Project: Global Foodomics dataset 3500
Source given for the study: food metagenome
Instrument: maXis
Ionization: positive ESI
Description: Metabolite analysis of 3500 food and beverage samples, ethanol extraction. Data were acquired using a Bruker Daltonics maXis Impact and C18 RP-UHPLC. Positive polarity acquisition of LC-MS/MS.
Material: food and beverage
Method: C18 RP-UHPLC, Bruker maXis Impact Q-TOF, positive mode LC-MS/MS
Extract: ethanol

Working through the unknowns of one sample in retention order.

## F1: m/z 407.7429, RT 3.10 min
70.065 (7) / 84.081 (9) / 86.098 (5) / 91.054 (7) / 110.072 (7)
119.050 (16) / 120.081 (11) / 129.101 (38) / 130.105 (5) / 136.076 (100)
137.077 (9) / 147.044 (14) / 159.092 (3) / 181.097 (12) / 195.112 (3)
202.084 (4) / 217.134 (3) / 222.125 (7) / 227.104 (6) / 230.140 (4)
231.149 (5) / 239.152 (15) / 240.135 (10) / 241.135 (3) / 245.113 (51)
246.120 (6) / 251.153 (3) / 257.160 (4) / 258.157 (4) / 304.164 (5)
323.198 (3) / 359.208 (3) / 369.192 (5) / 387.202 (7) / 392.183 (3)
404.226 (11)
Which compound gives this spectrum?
Low-mass fragments fit 91.054 C7H7+, 84.081 C5H10N+, 70.065 C4H8N+. No confident formula. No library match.

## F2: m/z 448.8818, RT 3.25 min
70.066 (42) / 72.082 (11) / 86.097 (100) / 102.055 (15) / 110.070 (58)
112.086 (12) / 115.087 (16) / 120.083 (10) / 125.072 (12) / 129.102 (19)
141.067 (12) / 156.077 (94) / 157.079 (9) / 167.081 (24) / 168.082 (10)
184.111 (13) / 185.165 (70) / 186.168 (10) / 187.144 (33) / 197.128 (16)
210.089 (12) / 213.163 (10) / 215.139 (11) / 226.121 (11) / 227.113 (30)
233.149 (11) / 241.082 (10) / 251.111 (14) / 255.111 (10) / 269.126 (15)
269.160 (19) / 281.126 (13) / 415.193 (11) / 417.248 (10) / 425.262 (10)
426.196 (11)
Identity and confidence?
Low-mass fragments fit 115.087 C5H11N2O+, 112.086 C5H10N3+, 102.055 C4H8NO2+, 86.097 C5H12N+, 72.082 C4H10N+, 70.066 C4H8N+. Possible markers: 86.097 (leucine or isoleucine immonium), 70.066 (proline immonium). No confident formula. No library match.

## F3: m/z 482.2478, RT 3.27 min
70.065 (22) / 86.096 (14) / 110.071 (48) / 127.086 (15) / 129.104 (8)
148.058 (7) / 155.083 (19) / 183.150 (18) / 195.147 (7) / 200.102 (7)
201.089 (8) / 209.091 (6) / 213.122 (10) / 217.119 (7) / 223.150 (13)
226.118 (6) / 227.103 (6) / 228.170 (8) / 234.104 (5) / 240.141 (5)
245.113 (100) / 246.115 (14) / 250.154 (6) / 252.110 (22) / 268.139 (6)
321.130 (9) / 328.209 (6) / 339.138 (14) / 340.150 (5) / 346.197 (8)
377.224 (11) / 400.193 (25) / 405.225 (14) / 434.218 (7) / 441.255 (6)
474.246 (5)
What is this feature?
Low-mass fragments fit 110.071 C5H8N3+, 86.096 C5H12N+, 70.065 C4H8N+. Possible markers: 110.071 (histidine immonium), 70.065 (proline immonium). No confident formula. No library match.
